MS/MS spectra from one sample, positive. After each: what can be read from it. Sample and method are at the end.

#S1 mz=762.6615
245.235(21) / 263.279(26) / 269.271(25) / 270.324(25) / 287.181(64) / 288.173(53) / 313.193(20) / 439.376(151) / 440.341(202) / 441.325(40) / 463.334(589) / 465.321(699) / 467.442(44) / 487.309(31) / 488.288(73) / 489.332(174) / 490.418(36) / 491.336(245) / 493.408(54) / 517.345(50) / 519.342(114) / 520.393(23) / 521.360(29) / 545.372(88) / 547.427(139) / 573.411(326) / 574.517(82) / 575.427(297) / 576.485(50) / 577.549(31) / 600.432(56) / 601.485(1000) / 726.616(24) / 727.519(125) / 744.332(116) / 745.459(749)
Ion formula probably C47H88NO6+. Much of the strong signal is not assigned to this ion. tR 20.5 min.

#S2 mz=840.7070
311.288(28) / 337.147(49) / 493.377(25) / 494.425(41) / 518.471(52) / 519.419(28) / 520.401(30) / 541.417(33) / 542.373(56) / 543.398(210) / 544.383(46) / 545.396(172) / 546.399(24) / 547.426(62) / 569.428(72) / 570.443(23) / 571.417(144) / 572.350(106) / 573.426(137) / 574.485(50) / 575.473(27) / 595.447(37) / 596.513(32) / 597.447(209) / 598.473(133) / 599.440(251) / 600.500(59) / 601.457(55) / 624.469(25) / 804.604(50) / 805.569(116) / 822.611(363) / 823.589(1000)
Ion formula probably C53H94NO6+. Much of the strong signal is not assigned to this ion. tR 20.8 min.

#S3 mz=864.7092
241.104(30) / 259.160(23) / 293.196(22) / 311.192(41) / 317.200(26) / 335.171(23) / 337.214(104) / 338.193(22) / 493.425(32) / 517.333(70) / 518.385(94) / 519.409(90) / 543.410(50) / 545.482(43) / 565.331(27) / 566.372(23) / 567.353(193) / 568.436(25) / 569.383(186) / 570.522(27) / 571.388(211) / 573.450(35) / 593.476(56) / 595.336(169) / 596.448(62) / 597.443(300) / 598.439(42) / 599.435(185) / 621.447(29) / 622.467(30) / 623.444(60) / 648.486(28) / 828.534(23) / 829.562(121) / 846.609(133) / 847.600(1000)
Ion formula probably C53H95NNaO6+. Another ion of the same compound would help confirm this. Much of the strong signal is not assigned to this ion. tR 20.5 min.

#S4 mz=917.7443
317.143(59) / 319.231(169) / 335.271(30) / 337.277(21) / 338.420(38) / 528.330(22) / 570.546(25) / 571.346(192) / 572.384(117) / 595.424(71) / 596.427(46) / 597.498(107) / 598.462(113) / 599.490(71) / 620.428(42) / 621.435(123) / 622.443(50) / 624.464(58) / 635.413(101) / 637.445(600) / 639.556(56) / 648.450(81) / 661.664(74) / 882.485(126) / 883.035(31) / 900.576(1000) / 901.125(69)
Ion formula probably C59H98NO6+. What was isolated is the M+1 isotope of that ion. tR 21.0 min.

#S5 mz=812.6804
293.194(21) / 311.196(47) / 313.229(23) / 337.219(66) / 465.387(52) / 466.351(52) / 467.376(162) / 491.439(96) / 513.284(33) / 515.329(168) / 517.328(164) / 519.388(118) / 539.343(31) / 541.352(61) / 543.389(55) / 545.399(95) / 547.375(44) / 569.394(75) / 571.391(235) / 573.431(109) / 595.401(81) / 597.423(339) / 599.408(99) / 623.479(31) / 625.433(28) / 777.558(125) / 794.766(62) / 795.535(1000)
Ion formula probably C51H90NO6+. Much of the strong signal is not assigned to this ion. tR 20.5 min.

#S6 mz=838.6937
263.290(23) / 283.075(32) / 317.331(22) / 337.385(42) = C24H49+ / 359.085(30) / 467.350(42) = C31H47O3+ / 491.426(20) / 492.367(25) / 493.454(40) / 517.558(45) / 519.379(40) / 541.475(125) / 543.352(253) / 545.472(99) / 555.531(32) / 556.408(47) / 567.609(46) = C38H79O2+ / 569.483(76) / 571.585(128) = C40H75O+ / 573.482(41) / 595.529(82) = C37H71O5+ / 597.515(419) / 598.477(38) / 599.465(212) = C38H63O5+ / 601.571(32) / 623.099(25) / 623.625(51) / 624.484(64) / 723.337(21) / 737.661(41) / 779.503(30) / 803.648(203) = C53H87O5+ loss of H2O + NH3 / 821.565(1000)
Ion formula probably C53H92NO6+. This scan alone may not settle the call. tR 20.2 min.

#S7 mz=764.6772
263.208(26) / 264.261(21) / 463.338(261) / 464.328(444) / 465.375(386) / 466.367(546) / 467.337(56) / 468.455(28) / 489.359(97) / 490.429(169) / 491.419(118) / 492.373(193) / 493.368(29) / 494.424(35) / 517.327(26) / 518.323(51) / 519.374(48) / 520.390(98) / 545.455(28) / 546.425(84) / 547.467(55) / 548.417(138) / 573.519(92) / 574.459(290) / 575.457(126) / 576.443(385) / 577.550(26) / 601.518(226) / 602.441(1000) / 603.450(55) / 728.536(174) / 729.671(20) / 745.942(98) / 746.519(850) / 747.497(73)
Ion formula probably C47H90NO6+. Much of the strong signal is not assigned to this ion. tR 20.7 min.

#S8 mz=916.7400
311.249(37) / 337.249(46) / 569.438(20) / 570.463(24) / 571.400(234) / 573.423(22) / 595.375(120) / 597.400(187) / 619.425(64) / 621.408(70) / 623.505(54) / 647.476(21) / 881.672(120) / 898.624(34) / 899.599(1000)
Ion formula probably C59H98NO6+. Much of the strong signal is not assigned to this ion. tR 20.9 min.

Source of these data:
Sample origin: Mus musculus
Instrument: LTQ-FT Thermo Scientific
Sample: material: hepatocyte lipid droplets; treatment: fasted, normal chow diet; genotype: wild type; method: TG positive mode LC-MS, LTQ ion trap
Dataset: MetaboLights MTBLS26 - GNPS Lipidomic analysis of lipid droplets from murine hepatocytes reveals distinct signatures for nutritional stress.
Tags: murine
